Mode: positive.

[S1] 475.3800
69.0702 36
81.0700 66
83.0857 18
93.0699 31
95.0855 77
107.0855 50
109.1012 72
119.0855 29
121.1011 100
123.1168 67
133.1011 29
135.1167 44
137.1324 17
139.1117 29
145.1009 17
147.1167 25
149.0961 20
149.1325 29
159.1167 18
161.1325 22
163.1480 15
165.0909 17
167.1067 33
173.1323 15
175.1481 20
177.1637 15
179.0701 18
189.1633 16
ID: Likely formula C30H50O4 ([M+H]+, ion C30H51O4+). Likely class: Prenol lipids. (p = 0.78). Eluted at 5.5 min.
Fragment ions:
- 189.1633: C14H21+
- 179.0701: C10H11O3+
- 177.1637: C13H21+
- 175.1481: C13H19+
- 173.1323: C13H17+
- 167.1067: C10H15O2+
- 165.0909: C10H13O2+
- 163.1480: C12H19+
- 161.1325: C12H17+
- 159.1167: C12H15+
- 149.1325: C11H17+
- 149.0961: C10H13O+
- 147.1167: C11H15+
- 145.1009: C11H13+
- 139.1117: C9H15O+
- 137.1324: C10H17+
- 135.1167: C10H15+
- 133.1011: C10H13+
- 123.1168: C9H15+
- 119.0855: C9H11+
- 109.1012: C8H13+
- 107.0855: C8H11+
- 95.0855: C7H11+
- 93.0699: C7H9+
- 83.0857: C6H11+
- 81.0700: C6H9+
- 69.0702: C5H9+

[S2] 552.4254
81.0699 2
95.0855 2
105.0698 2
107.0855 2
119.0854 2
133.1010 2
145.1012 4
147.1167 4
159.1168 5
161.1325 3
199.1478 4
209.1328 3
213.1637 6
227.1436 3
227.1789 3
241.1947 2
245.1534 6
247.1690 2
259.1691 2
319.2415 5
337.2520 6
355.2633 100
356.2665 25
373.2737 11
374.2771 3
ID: Composition C32H58NO6+; not identified further. Some main peaks are unassigned, so the spectrum may be mixed. Eluted at 5.5 min.

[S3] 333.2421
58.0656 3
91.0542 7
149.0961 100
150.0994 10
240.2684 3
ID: Likely formula C21H32O3 ([M+H]+, ion C21H33O3+). Another ion of the same compound would help confirm this. (p = 0.77). Eluted at 5.5 min.
Fragment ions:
- 149.0961: C10H13O+
- 91.0542: C7H7+

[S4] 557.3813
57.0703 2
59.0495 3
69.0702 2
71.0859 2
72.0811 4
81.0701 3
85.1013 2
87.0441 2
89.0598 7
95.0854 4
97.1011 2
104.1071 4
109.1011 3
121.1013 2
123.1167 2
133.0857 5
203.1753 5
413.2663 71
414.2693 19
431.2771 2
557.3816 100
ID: [M+Na]+ of C32H54O6; a weak lead is CCCCCCCC(=O)OC1CCC2(C)C(C1)CC(O)C1C2CC(O)C2(C)C(C(C)CCC(=O)O)CCC12 or something close to it. (p = 0.50). Eluted at 5.5 min.
Fragment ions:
- 557.3816: C32H54NaO6+ (precursor)
- 413.2663: C24H38NaO4+
- 95.0854: C7H11+
- 59.0495: C3H7O+
Candidates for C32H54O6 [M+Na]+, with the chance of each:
- 0.42 CCCCCCCC(=O)OC1CCC2(C)C(C1)CC(O)C1C2CC(O)C2(C)C(C(C)CCC(=O)O)CCC12
- 0.05 CCCCCCOC(=O)CCCC(C)(C)c1cc(O)c(C(C)(C)CCCC(=O)OCCCCCC)cc1O
- 0.53 not listed

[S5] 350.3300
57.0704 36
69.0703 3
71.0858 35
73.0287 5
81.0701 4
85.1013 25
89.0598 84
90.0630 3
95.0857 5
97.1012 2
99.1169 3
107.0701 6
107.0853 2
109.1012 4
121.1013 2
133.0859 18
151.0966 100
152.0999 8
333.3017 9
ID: Fragments with one fitting formula: 107.0701 C4H11O3+, 95.0857 C7H11+, 89.0598 C4H9O2+, 85.1013 C6H13+, 73.0287 C3H5O2+, 71.0858 C5H11+, 57.0704 C4H9+. Eluted at 5.5 min.

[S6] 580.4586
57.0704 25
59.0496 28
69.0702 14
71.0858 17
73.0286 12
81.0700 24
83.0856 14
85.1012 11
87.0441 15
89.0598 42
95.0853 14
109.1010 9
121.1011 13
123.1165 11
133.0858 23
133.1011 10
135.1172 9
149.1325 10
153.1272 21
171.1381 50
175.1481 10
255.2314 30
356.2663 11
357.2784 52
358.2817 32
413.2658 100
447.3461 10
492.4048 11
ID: Best ion formula, uncertain: C34H62NO6+. (p = 0.59). Eluted at 5.5 min.
Fragment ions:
- 492.4048: C30H54NO4+ (loss of C4H8O2)
- 447.3461: C28H47O4+
- 255.2314: C16H31O2+
- 175.1481: C13H19+
- 171.1381: C10H19O2+
- 153.1272: C10H17O+
- 149.1325: C11H17+
- 135.1172: C10H15+
- 133.1011: C10H13+
- 123.1165: C9H15+
- 109.1010: C8H13+
- 95.0853: C7H11+
- 87.0441: C4H7O2+
- 85.1012: C6H13+
- 83.0856: C6H11+
- 81.0700: C6H9+
- 73.0286: C3H5O2+
- 71.0858: C5H11+
- 69.0702: C5H9+
- 59.0496: C3H7O+
- 57.0704: C4H9+
Candidates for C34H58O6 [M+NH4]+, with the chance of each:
- 0.04 CCCCCCCCCC(=O)OC1CCC2(C)C(C1)CC(O)C1C2CC(O)C2(C)C(C(C)CCC(=O)O)CCC12
- 0.04 CCC(C)C(=O)OC1CCC2(C)C(C1)CC(O)C1C2CCC2(C)C(C(C)CCC(=O)OC(C)(C)COC)CCC12
- 0.03 CCOC(C)OC(=O)CCC(C)C1CCC2C3C(O)CC4CC(OC(=O)C(C)(C)CC)CCC4(C)C3CCC12C
- 0.03 CC(CCC(=O)O)C1CCC2C3C(O)CC4CC(OC(=O)CCCCCCCCCO)CCC4(C)C3CCC12C (in silico)
- 0.86 not listed

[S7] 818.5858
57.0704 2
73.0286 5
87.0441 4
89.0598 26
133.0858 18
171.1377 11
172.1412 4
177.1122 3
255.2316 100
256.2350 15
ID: [M+NH4]+ of C40H80O15; probably CCCCCCCCCCCCCC(=O)OCCOCCOCCOCCOCCOCCOCCOCCOCCOCCOCCOCCOCCO or a near isomer. (p = 0.76). Eluted at 5.5 min.
Fragment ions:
- 255.2316: C16H31O2+
- 171.1377: C10H19O2+
- 133.0858: C6H13O3+
- 89.0598: C4H9O2+
- 73.0286: C3H5O2+
Candidates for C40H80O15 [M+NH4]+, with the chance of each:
- 0.76 CCCCCCCCCCCCCC(=O)OCCOCCOCCOCCOCCOCCOCCOCCOCCOCCOCCOCCOCCO
- 0.24 not listed

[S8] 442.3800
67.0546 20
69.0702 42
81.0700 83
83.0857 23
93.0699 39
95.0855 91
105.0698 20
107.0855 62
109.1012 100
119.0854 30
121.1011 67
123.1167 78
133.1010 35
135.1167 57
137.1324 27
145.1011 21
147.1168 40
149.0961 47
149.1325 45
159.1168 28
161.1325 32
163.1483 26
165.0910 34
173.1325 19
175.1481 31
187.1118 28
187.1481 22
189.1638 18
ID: Candidate ion formulas, none certain: C26H53NO2P+ (score 0.20, explains 100%). Fragments with one fitting formula: 173.1325 C13H17+, 163.1483 C12H19+, 161.1325 C12H17+, 159.1168 C12H15+, 149.1325 C11H17+, 149.0961 C10H13O+, 147.1168 C11H15+, 145.1011 C11H13+, 137.1324 C10H17+, 135.1167 C10H15+, 133.1010 C10H13+, 123.1167 C9H15+, 119.0854 C9H11+, 109.1012 C8H13+, 107.0855 C8H11+, 105.0698 C8H9+, 95.0855 C7H11+, 93.0699 C7H9+, 83.0857 C6H11+, 81.0700 C6H9+, 69.0702 C5H9+, 67.0546 C5H7+. Eluted at 5.6 min.

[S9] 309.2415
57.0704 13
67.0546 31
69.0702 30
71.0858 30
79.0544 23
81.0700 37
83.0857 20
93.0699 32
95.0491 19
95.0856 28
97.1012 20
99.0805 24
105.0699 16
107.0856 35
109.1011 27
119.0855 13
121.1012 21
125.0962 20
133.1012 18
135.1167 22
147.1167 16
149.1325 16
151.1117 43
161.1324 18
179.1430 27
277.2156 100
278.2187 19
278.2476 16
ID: Likely the lipid FA 18:3;O methyl ester (C19H32O3, [M+H]+). (p = 0.75). Eluted at 5.6 min.
Fragment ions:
- 277.2156: C18H29O2+ (loss of CH4O)
- 179.1430: C12H19O+
- 161.1324: C12H17+
- 151.1117: C10H15O+
- 149.1325: C11H17+
- 147.1167: C11H15+
- 135.1167: C10H15+
- 133.1012: C10H13+
- 125.0962: C8H13O+
- 119.0855: C9H11+
- 109.1011: C8H13+
- 107.0856: C8H11+
- 105.0699: C8H9+
- 99.0805: C6H11O+
- 97.1012: C7H13+
- 95.0856: C7H11+
- 95.0491: C6H7O+
- 93.0699: C7H9+
- 83.0857: C6H11+
- 81.0700: C6H9+
- 79.0544: C6H7+
- 71.0858: C5H11+
- 69.0702: C5H9+
- 67.0546: C5H7+
- 57.0704: C4H9+

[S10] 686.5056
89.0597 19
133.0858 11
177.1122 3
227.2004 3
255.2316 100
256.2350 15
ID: [M+NH4]+ of C34H68O12; a weak lead is CCCCCCCCCCCCCC(=O)OCCOCCOCCOCCOCCOCCOCCOCCOCCOCCO or something close to it. (p = 0.63). Eluted at 5.6 min.
Fragment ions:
- 255.2316: C16H31O2+
- 133.0858: C6H13O3+
- 89.0597: C4H9O2+
Candidates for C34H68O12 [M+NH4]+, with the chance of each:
- 0.63 CCCCCCCCCCCCCC(=O)OCCOCCOCCOCCOCCOCCOCCOCCOCCOCCO
- 0.37 not listed

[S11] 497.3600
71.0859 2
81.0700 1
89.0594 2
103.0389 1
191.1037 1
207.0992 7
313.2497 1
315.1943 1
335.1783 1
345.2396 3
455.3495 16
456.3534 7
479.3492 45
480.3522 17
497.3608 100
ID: Likely formula C30H50O4 ([M+Na]+, ion C30H50NaO4+). This scan alone may not settle the call. (p = 0.72). Eluted at 5.6 min.
Fragment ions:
- 497.3608: C30H50NaO4+ (precursor)
- 479.3492: C30H48NaO3+ (loss of H2O)
- 455.3495: C28H48NaO3+ (loss of C2H2O)
- 345.2396: C20H34NaO3+
- 207.0992: C10H16NaO3+
Candidates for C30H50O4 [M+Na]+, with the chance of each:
- 0.14 CC(C)=CCCC(C)=CC(O)CC(C)=CCCC1(C)C(CCCO)C(=C(C)C=O)CCC1(C)O
- 0.07 Isoiridogermanal, CC(C)=CCCC(C)=CCC(O)C(C)=CCCC1(C)C(CCCO)C(=C(C)C=O)CCC1(C)O
- 0.79 not listed

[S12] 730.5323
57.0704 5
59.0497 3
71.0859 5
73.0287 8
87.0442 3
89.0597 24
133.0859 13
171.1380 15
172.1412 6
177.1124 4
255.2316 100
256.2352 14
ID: [M+NH4]+ of C36H72O13; probably CCCCCCCCCCCCCC(=O)OCCOCCOCCOCCOCCOCCOCCOCCOCCOCCOCCO or a near isomer. (p = 0.72). Eluted at 5.6 min.
Fragment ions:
- 255.2316: C16H31O2+
- 171.1380: C10H19O2+
- 133.0859: C6H13O3+
- 89.0597: C4H9O2+
- 73.0287: C3H5O2+
- 71.0859: C5H11+
- 57.0704: C4H9+
Candidates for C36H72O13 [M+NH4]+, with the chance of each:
- 0.72 CCCCCCCCCCCCCC(=O)OCCOCCOCCOCCOCCOCCOCCOCCOCCOCCOCCO
- 0.28 not listed

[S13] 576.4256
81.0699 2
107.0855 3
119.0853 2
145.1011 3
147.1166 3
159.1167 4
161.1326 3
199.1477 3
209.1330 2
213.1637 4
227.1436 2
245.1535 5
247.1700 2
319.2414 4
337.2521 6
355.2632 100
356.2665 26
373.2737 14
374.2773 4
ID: Best ion formula, uncertain: C34H58NO6+. (p = 0.57). Eluted at 5.6 min.
Fragment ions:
- 373.2737: C24H37O3+
- 355.2632: C24H35O2+
- 245.1535: C16H21O2+
- 213.1637: C16H21+

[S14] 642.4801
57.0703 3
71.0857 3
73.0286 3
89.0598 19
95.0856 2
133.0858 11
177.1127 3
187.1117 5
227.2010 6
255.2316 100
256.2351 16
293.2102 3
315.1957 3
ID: [M+NH4]+ of C32H64O11; a weak lead is CCCCCCCCCCCCCC(=O)OCCOCCOCCOCCOCCOCCOCCOCCOCCO or something close to it. Likely class: Fatty Acyls. (p = 0.68). Eluted at 5.6 min.
Fragment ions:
- 255.2316: C16H31O2+
- 227.2010: C14H27O2+
- 187.1117: C13H15O+
- 133.0858: C6H13O3+
- 89.0598: C4H9O2+
Candidates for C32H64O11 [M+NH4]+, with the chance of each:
- 0.68 CCCCCCCCCCCCCC(=O)OCCOCCOCCOCCOCCOCCOCCOCCOCCO
- 0.32 not listed

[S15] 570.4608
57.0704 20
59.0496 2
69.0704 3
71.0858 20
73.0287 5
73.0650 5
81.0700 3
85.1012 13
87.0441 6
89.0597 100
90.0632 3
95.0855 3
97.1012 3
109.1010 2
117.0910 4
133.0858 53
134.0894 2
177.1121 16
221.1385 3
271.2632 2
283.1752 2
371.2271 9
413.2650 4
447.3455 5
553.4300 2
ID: [M+NH4]+ of C29H60O9; a weak lead is CCCCCCCCCCCCCOCCOCCOCCOCCOCCOCCOCCOCCO or something close to it. (p = 0.52). Eluted at 5.6 min.
Fragment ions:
- 371.2271: C16H35O9+
- 177.1121: C8H17O4+
- 133.0858: C6H13O3+
- 117.0910: C6H13O2+
- 89.0597: C4H9O2+
- 87.0441: C4H7O2+
- 85.1012: C6H13+
- 73.0650: C4H9O+
- 73.0287: C3H5O2+
- 71.0858: C5H11+
- 57.0704: C4H9+
Candidates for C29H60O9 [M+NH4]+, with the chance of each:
- 0.41 CCCCCCCCCCCCCOCCOCCOCCOCCOCCOCCOCCOCCO
- 0.10 CC(C)CCCCCCCCCCOCCOCCOCCOCCOCCOCCOCCOCCO
- 0.49 not listed

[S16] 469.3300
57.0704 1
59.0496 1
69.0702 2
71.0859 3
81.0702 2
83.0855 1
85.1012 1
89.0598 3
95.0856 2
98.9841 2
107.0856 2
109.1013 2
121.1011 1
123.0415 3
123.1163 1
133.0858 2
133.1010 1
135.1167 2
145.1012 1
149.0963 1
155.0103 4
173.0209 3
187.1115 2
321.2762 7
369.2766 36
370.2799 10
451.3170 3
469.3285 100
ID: Best ion formula, uncertain: C28H46NaO4+. This scan alone may not settle the call. (p = 0.64). Eluted at 5.6 min.
Fragment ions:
- 469.3285: C28H46NaO4+ (precursor)
- 451.3170: C28H44NaO3+ (loss of H2O)
- 369.2766: C23H38NaO2+
- 321.2762: C19H38NaO2+
- 187.1115: C13H15O+
- 173.0209: C8H6NaO3+
- 135.1167: C10H15+
- 123.0415: C5H8NaO2+
- 109.1013: C8H13+
- 107.0856: C8H11+
- 95.0856: C7H11+
- 81.0702: C6H9+
- 71.0859: C5H11+
- 69.0702: C5H9+
- 57.0704: C4H9+

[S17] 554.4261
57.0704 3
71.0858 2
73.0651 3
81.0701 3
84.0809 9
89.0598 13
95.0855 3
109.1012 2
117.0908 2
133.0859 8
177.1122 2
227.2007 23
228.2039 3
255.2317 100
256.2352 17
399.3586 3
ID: [M+NH4]+ of C28H56O9; a weak lead is CCCCCCCCCCCCCC(=O)OCCOCCOCCOCCOCCOCCOCCO or something close to it. (p = 0.67). Eluted at 5.6 min.
Fragment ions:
- 255.2317: C16H31O2+
- 227.2007: C14H27O2+
- 133.0859: C6H13O3+
- 89.0598: C4H9O2+
Candidates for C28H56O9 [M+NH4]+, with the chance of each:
- 0.67 CCCCCCCCCCCCCC(=O)OCCOCCOCCOCCOCCOCCOCCO
- 0.33 not listed

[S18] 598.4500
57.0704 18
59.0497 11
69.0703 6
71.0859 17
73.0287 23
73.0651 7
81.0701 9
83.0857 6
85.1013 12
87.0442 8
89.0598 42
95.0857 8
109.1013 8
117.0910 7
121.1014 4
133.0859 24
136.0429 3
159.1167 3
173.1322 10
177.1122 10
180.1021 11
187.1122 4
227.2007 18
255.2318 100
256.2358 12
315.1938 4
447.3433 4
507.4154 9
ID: Best ion formula, uncertain: C30H64NO10+. (p = 0.76). Eluted at 5.6 min.
Fragment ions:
- 315.1938: C20H27O3+
- 255.2318: C16H31O2+
- 227.2007: C14H27O2+
- 180.1021: C10H14NO2+
- 177.1122: C8H17O4+
- 173.1322: C13H17+
- 133.0859: C6H13O3+
- 117.0910: C6H13O2+
- 109.1013: C8H13+
- 95.0857: C7H11+
- 89.0598: C4H9O2+
- 87.0442: C4H7O2+
- 85.1013: C6H13+
- 83.0857: C6H11+
- 81.0701: C6H9+
- 73.0651: C4H9O+
- 73.0287: C3H5O2+
- 71.0859: C5H11+
- 69.0703: C5H9+
- 59.0497: C3H7O+
- 57.0704: C4H9+

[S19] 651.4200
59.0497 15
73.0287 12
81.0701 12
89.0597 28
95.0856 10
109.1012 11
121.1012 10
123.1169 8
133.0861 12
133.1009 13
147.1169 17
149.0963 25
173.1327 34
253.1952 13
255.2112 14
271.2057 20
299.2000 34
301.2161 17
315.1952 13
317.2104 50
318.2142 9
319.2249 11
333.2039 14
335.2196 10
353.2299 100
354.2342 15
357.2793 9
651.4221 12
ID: Fragments with one fitting formula: 173.1327 C13H17+, 149.0963 C10H13O+, 147.1169 C11H15+, 133.1009 C10H13+, 133.0861 C6H13O3+, 123.1169 C9H15+, 109.1012 C8H13+, 95.0856 C7H11+, 89.0597 C4H9O2+, 81.0701 C6H9+, 73.0287 C3H5O2+, 59.0497 C3H7O+. Eluted at 5.6 min.

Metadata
Sample origin: Rattus norvegicus
MS platform: Q Exactive
Study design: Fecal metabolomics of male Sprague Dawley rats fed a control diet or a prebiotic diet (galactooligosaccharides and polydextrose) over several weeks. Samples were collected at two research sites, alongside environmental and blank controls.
Sample: material: feces
Project: ONR RatStudy
